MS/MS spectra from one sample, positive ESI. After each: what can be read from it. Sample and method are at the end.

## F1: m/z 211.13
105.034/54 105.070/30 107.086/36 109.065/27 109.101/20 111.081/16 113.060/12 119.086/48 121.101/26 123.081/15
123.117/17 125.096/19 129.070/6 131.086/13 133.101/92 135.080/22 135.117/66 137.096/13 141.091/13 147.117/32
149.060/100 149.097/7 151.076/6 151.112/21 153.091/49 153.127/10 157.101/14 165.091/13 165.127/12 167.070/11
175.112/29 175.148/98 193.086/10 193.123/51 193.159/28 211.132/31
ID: Low-mass fragments fit 151.076 C9H11O2+, 141.091 C8H13O2+, 137.096 C9H13O+. Retention 3.6 min.

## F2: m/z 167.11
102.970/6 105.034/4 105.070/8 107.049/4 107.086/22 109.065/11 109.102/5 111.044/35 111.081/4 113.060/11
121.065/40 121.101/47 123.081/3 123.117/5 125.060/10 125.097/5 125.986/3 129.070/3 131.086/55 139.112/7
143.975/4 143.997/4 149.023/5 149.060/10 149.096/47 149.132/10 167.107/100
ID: Unassigned. Retention 3.5 min.

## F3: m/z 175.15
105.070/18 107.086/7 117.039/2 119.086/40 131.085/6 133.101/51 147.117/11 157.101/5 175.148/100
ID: Low-mass fragments fit 147.117 C11H15+, 133.101 C10H13+, 131.085 C10H11+, 119.086 C9H11+, 107.086 C8H11+, 105.070 C8H9+. Retention 3.5 min.

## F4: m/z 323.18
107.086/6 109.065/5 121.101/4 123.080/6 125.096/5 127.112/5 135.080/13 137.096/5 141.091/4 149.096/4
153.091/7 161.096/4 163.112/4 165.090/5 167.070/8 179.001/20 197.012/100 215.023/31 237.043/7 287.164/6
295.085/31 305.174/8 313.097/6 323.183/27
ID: Low-mass fragments fit 135.080 C9H11O+, 127.112 C8H15O+, 125.096 C8H13O+, 123.080 C8H11O+, 107.086 C8H11+. Retention 3.5 min.

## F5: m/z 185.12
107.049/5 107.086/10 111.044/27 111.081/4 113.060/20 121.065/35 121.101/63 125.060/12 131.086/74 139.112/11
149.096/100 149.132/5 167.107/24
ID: Low-mass fragments fit 131.086 C10H11+. Retention 3.5 min.

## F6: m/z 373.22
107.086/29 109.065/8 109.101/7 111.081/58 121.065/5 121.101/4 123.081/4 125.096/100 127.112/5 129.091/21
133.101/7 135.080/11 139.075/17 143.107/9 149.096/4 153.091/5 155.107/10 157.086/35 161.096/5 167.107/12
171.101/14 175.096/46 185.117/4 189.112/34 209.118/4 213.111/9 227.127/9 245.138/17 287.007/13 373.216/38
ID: Low-mass fragments fit 157.086 C8H13O3+, 155.107 C9H15O2+, 143.107 C8H15O2+, 135.080 C9H11O+, 133.101 C10H13+, 129.091 C7H13O2+, 125.096 C8H13O+, 111.081 C7H11O+, 109.101 C8H13+, 109.065 C7H9O+, 107.086 C8H11+. Retention 3.5 min.

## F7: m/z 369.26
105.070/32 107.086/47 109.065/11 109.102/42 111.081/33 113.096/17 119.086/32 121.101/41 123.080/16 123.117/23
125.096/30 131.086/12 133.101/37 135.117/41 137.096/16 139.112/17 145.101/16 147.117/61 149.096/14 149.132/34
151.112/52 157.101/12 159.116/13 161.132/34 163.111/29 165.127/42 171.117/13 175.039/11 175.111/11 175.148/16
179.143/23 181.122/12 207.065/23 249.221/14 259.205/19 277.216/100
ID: Low-mass fragments fit 171.117 C13H15+, 165.127 C11H17O+, 163.111 C11H15O+, 161.132 C12H17+, 159.116 C12H15+, 157.101 C12H13+, 151.112 C10H15O+, 149.132 C11H17+, 149.096 C10H13O+, 147.117 C11H15+, 145.101 C11H13+, 139.112 C9H15O+, 137.096 C9H13O+, 135.117 C10H15+, 133.101 C10H13+, 131.086 C10H11+, 125.096 C8H13O+, 123.117 C9H15+, 123.080 C8H11O+, 119.086 C9H11+, 113.096 C7H13O+, 111.081 C7H11O+, 109.102 C8H13+, 109.065 C7H9O+, 107.086 C8H11+, 105.070 C8H9+. Retention 3.6 min.

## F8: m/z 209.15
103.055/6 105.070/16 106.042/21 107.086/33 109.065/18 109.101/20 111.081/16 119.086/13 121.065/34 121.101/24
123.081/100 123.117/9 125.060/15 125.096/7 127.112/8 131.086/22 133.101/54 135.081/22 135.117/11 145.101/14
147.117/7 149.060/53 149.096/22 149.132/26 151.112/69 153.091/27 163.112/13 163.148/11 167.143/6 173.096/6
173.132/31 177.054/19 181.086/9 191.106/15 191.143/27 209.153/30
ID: Low-mass fragments fit 127.112 C8H15O+. Retention 3.5 min.

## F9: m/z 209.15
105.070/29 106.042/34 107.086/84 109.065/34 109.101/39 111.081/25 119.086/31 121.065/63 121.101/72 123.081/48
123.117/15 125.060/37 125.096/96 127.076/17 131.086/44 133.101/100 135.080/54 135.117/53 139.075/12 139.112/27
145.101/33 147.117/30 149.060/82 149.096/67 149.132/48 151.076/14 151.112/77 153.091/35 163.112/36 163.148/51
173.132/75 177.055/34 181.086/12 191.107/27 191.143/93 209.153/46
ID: No annotation. Retention 3.4 min.

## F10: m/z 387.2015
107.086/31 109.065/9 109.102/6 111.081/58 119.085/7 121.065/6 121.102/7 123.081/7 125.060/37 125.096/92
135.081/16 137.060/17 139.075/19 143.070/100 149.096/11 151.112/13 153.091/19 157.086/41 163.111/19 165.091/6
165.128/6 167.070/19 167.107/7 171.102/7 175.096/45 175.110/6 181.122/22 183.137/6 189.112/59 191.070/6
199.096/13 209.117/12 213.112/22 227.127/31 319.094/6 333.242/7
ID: Low-mass fragments fit 171.102 C9H15O3+, 165.128 C11H17O+, 165.091 C10H13O2+, 157.086 C8H13O3+, 151.112 C10H15O+, 149.096 C10H13O+, 143.070 C7H11O3+, 135.081 C9H11O+, 125.096 C8H13O+, 125.060 C7H9O2+, 123.081 C8H11O+, 121.065 C8H9O+, 119.085 C9H11+, 111.081 C7H11O+, 109.102 C8H13+, 109.065 C7H9O+, 107.086 C8H11+. Retention 3.4 min.

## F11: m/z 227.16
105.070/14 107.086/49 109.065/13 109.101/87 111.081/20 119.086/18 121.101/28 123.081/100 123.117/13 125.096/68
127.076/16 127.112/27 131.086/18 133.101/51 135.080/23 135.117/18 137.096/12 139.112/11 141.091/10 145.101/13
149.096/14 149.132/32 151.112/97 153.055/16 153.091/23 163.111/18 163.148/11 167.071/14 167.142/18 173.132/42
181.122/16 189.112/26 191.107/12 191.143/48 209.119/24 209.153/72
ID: Unknown. Retention 3.5 min.

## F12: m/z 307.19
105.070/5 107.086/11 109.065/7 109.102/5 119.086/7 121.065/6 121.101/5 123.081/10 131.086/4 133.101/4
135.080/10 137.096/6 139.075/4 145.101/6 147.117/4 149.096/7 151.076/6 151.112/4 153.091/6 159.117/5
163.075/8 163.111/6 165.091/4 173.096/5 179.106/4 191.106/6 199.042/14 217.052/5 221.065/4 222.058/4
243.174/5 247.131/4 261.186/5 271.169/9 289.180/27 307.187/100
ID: Low-mass fragments fit 159.117 C12H15+, 151.112 C10H15O+, 151.076 C9H11O2+, 149.096 C10H13O+, 147.117 C11H15+, 145.101 C11H13+, 137.096 C9H13O+, 135.080 C9H11O+, 133.101 C10H13+, 131.086 C10H11+, 123.081 C8H11O+, 121.065 C8H9O+, 119.086 C9H11+, 109.102 C8H13+, 109.065 C7H9O+, 107.086 C8H11+, 105.070 C8H9+. Retention 3.6 min.

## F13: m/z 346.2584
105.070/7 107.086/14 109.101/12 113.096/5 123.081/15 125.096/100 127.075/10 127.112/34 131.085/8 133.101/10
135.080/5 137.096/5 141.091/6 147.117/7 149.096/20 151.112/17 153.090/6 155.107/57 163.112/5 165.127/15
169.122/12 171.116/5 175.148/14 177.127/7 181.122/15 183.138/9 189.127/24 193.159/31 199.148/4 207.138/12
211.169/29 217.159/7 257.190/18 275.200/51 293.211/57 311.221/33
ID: Low-mass fragments fit 169.122 C10H17O2+, 155.107 C9H15O2+, 141.091 C8H13O2+, 137.096 C9H13O+, 135.080 C9H11O+, 133.101 C10H13+, 131.085 C10H11+, 127.112 C8H15O+, 127.075 C7H11O2+, 125.096 C8H13O+, 123.081 C8H11O+, 109.101 C8H13+, 107.086 C8H11+, 105.070 C8H9+. Retention 3.4 min.

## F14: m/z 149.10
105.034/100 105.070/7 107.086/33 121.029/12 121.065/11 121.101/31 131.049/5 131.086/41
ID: Not annotated. Retention 3.5 min.

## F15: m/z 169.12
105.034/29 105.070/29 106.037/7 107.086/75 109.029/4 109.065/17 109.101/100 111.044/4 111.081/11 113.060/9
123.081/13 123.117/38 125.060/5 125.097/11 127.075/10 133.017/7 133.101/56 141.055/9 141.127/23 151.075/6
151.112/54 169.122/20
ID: Low-mass fragments fit 125.097 C8H13O+, 123.081 C8H11O+, 111.081 C7H11O+, 109.065 C7H9O+. Retention 3.4 min.

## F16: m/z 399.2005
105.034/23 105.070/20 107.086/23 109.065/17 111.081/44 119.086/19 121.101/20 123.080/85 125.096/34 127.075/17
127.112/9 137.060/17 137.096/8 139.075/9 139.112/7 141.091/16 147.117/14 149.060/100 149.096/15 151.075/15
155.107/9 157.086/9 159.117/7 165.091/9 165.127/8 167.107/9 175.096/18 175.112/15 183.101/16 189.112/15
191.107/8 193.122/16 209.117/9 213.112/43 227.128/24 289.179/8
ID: Low-mass fragments fit 159.117 C12H15+, 157.086 C8H13O3+, 155.107 C9H15O2+, 149.096 C10H13O+, 147.117 C11H15+, 139.112 C9H15O+, 137.096 C9H13O+, 127.112 C8H15O+, 127.075 C7H11O2+, 125.096 C8H13O+, 123.080 C8H11O+, 119.086 C9H11+, 111.081 C7H11O+, 109.065 C7H9O+, 107.086 C8H11+, 105.070 C8H9+. Retention 3.5 min.

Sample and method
Organisms in the study include: Homo sapiens, Felis catus
Mass spectrometer: qExactive
Method: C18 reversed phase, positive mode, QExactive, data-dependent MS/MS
Extract: 70% methanol swab extract
Dataset: Fermentation Festival Samples GNPS
